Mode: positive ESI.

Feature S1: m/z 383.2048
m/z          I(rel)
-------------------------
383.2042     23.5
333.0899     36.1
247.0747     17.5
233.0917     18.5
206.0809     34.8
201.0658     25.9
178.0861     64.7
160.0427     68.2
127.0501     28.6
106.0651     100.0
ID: Probably not a sample metabolite as such: calcium adduct ion, CaC14H35N2O7+. Eluted at 3.3 min.

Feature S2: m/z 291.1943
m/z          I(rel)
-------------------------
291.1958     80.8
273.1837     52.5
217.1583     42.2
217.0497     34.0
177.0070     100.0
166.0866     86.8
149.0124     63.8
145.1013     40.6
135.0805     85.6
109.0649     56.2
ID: Ion formula C18H27O3+; adduct and structure open. Eluted at 3.5 min.
Assigned peaks: 109.0649 C7H9O+ (loss of C11H18O2); 135.0805 C9H11O+ (loss of C9H16O2); 145.1013 C11H13+ (loss of C7H14O3); 217.1583 C15H21O+ (loss of C3H6O2); 273.1837 C18H25O2+ (loss of H2O); 291.1958 precursor

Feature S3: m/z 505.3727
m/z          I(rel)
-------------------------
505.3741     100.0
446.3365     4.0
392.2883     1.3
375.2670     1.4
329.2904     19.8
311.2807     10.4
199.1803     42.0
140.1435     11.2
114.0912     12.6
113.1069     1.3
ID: Tentative composition C28H49N4O4+. Eluted at 3.6 min.
Assigned peaks: 114.0912 C6H12NO+; 140.1435 C9H18N+; 199.1803 C11H23N2O+; 311.2807 C17H35N4O+ (loss of C11H14O3); 329.2904 C17H37N4O2+ (loss of C11H12O2); 446.3365 C26H44N3O3+ (loss of C2H5NO); 505.3741 precursor

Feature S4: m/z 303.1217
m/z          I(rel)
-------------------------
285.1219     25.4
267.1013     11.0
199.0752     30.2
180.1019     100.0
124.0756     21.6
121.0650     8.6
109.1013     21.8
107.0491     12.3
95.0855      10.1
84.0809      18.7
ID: Precursor loses 2 H2O to 267.1013. Low-mass fragments fit 124.0756 C7H10NO+, 121.0650 C8H9O+, 109.1013 C8H13+, 107.0491 C7H7O+, 95.0855 C7H11+, 84.0809 C5H10N+. Formula: undetermined. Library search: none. Eluted at 3.7 min.

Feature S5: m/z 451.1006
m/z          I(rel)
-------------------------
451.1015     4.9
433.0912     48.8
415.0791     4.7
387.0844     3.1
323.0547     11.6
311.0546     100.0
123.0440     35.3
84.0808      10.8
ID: Precursor loses H2O to 433.0912. Low-mass fragments fit 123.0440 C7H7O2+, 84.0808 C5H10N+. Formula: undetermined. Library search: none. Eluted at 3.8 min.

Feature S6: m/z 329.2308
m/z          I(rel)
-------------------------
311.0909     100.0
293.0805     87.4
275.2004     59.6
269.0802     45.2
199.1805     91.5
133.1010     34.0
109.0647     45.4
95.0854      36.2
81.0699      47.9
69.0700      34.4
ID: Ion C18H33O5+, likely [M+H]+ of C18H32O5; structure open. Eluted at 4.0 min.
Assigned peaks: 69.0700 C5H9+; 81.0699 C6H9+; 95.0854 C7H11+; 109.0647 C7H9O+; 133.1010 C10H13+ (loss of C8H20O5); 275.2004 C18H27O2+ (loss of 3 H2O)

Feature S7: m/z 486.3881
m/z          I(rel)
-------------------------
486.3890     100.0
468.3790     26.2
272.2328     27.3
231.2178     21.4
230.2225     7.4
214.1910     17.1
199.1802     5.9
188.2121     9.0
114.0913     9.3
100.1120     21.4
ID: Tentative composition C26H52N3O5+. Eluted at 4.2 min.
Candidates for C26H51N3O5 [M+H]+, with the chance of each: 20% CCC(C)C(C(CC(=O)OC(C)(C)C)OC)N(C)C(=O)C(NC(=O)C(C(C)C)N(C)C)C(C)C; 80% something else
Assigned peaks: 100.1120 C6H14N+; 114.0913 C6H12NO+; 188.2121 C10H26N3+; 199.1802 C11H23N2O+; 214.1910 C11H24N3O+; 230.2225 C12H28N3O+; 272.2328 C14H30N3O2+; 468.3790 C26H50N3O4+ (loss of H2O); 486.3890 precursor

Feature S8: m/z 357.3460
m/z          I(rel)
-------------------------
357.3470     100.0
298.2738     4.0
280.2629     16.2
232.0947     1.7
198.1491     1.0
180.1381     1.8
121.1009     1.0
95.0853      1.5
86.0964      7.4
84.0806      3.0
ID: Tentative composition C21H45N2O2+. Eluted at 4.3 min.
Assigned peaks: 84.0806 C5H10N+; 86.0964 C5H12N+; 95.0853 C7H11+; 121.1009 C9H13+; 180.1381 C11H18NO+ (loss of C10H27NO); 280.2629 C18H34NO+ (loss of C3H11NO); 298.2738 C18H36NO2+ (loss of C3H9N); 357.3470 precursor

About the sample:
Organism or sample type: Elephas maximus
Acquired on: Q Exactive
Extract: 50% methanol
Material: feces
Method: LC-MS/MS, Q Exactive, DDA
Project: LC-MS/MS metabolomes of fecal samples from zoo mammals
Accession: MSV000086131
